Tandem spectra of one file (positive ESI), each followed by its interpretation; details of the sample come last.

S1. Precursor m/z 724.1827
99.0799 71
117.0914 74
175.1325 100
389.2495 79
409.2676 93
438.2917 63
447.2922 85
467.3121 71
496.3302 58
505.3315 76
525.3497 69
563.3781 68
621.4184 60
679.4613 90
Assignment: Fragments with one fitting formula: 117.0914 C6H13O2+. Retention time: 10.4 min.

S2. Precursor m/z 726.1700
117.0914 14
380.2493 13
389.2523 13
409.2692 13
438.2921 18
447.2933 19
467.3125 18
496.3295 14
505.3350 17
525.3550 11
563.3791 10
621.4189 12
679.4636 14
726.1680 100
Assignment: Fragments with one fitting formula: 117.0914 C6H13O2+. Retention time: 10.5 min.

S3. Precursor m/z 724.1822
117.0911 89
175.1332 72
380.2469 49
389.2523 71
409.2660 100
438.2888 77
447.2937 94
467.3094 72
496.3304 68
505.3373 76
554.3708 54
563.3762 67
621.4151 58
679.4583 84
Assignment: Unknown. Retention time: 10.6 min.

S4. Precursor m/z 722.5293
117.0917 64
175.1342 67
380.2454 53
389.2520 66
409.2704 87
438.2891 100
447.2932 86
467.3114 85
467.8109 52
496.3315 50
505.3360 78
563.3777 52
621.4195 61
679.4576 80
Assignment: Fragments with one fitting formula: 117.0917 C6H13O2+. Retention time: 10.6 min.

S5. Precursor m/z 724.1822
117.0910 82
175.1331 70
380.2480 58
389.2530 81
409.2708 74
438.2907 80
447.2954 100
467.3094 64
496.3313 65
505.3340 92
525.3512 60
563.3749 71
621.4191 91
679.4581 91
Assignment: Not annotated. Retention time: 10.6 min.

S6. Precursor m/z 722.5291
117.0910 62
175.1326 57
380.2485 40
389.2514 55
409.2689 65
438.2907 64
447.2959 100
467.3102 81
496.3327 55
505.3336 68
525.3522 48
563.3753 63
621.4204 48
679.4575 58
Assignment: No annotation. Retention time: 10.6 min.

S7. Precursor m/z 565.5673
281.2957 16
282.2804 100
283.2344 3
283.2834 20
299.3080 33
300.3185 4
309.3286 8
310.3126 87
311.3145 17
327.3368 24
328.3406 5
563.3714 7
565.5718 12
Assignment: [M+H]+ of C36H72N2O2; probably N-[2-(hexadecanoylamino)ethyl]octadecanamide, CCCCCCCCCCCCCCCCCC(=O)NCCNC(=O)CCCCCCCCCCCCCCC or a near isomer. Class: Fatty Acyls. Estimated probability 0.73. Retention time: 10.7 min.
Peak formulas, by exact mass: m/z 565.5718 precursor; m/z 327.3368 C20H43N2O+; m/z 310.3126 C20H40NO+; m/z 309.3286 C20H41N2+; m/z 282.2804 C18H36NO+; m/z 281.2957 C18H37N2+
Possible structures for C36H72N2O2 [M+H]+ (probability): N-[2-(hexadecanoylamino)ethyl]octadecanamide, CCCCCCCCCCCCCCCCCC(=O)NCCNC(=O)CCCCCCCCCCCCCCC, p=0.73; other, p=0.27

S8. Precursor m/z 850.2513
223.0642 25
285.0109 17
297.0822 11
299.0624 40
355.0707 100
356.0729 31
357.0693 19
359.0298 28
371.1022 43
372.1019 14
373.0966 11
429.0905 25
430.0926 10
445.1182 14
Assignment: Likely siloxane background ion. Estimated probability 0.95. Retention time: 10.8 min.

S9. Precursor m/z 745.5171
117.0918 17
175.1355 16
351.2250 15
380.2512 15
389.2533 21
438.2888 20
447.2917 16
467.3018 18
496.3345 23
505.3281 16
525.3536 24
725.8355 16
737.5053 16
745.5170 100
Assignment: Fragments with one fitting formula: 117.0918 C6H13O2+. Retention time: 10.9 min.

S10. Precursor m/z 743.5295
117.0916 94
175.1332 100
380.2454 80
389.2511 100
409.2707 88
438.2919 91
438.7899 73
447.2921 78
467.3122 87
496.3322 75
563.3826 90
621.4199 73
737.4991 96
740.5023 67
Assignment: Fragments with one fitting formula: 117.0916 C6H13O2+. Retention time: 11.0 min.

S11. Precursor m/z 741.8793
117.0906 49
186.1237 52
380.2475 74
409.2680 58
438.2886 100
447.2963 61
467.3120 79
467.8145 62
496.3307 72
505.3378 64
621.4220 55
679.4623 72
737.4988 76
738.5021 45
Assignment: Not annotated. Retention time: 11.0 min.

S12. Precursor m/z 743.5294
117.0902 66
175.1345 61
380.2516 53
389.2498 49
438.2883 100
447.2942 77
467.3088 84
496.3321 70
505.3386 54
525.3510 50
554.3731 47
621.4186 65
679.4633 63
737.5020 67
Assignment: Not annotated. Retention time: 11.1 min.

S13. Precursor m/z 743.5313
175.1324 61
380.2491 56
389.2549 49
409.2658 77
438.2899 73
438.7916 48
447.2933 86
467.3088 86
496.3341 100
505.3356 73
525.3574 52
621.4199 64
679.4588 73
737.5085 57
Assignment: Not annotated. Retention time: 11.2 min.

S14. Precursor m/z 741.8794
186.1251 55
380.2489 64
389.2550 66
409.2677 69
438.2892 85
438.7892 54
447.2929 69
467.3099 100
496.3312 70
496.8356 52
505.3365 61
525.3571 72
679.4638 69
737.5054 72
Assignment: Unassigned. Retention time: 11.2 min.

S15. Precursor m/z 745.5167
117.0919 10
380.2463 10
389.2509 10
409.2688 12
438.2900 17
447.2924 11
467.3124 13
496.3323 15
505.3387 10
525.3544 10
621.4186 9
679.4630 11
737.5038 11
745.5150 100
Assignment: Fragments with one fitting formula: 117.0919 C6H13O2+. Retention time: 11.2 min.

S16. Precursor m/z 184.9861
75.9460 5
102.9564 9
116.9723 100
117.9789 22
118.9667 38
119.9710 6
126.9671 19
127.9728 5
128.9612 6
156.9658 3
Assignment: Likely inorganic or metal-containing ion. Estimated probability 0.80. Retention time: 11.4 min.

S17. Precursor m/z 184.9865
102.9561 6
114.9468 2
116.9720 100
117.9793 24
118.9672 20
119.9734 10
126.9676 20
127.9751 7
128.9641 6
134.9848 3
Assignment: Likely inorganic or metal-containing ion. Estimated probability 0.80. Retention time: 11.5 min.

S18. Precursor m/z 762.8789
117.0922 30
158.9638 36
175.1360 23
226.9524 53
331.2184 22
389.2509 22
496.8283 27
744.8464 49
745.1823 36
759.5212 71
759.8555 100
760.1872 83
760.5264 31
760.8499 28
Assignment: No confident match or formula. Retention time: 11.6 min.

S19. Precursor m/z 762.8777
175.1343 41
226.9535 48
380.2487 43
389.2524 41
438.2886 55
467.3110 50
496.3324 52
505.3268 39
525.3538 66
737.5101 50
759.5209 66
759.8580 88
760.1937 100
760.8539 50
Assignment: No confident match or formula. Retention time: 11.7 min.

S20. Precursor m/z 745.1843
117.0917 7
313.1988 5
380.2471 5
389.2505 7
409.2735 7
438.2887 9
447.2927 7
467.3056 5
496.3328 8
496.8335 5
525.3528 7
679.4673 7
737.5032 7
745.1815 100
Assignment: Fragments with one fitting formula: 117.0917 C6H13O2+. Retention time: 11.8 min.

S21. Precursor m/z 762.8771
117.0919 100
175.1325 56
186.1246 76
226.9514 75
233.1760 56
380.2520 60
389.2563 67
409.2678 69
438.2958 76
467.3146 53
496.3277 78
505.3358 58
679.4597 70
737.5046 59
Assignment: Fragments with one fitting formula: 117.0919 C6H13O2+. Retention time: 11.8 min.

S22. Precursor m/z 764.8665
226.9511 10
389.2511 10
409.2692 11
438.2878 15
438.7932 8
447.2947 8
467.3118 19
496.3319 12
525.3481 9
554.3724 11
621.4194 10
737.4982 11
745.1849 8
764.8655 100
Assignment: No annotation. Retention time: 11.8 min.

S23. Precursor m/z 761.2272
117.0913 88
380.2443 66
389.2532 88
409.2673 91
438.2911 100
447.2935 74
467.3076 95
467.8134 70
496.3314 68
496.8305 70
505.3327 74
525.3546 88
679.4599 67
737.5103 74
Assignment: Fragments with one fitting formula: 117.0913 C6H13O2+. Retention time: 11.9 min.

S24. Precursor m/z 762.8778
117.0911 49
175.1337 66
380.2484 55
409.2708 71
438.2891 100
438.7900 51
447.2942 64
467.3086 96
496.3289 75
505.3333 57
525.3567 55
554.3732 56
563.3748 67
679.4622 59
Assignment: Unknown. Retention time: 11.9 min.

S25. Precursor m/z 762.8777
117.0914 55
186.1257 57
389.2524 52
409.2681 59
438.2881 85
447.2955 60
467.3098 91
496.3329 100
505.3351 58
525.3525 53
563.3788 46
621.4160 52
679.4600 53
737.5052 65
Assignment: Fragments with one fitting formula: 117.0914 C6H13O2+. Retention time: 12.0 min.

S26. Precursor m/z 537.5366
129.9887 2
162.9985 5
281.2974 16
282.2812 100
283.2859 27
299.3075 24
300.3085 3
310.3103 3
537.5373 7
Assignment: Composition C34H69N2O2+; not identified further. A better scan would help confirm this. Retention time: 12.0 min.

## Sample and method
Organism or sample type: Rattus norvegicus
Instrument: impact
Preparation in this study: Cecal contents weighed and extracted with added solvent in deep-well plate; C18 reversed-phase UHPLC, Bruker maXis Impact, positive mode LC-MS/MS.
Study design: Untargeted LC-MS/MS metabolomics of rat cecal contents arranged in a 96-deep-well plate, with blank wells interleaved between samples.
Material: cecal content
Method: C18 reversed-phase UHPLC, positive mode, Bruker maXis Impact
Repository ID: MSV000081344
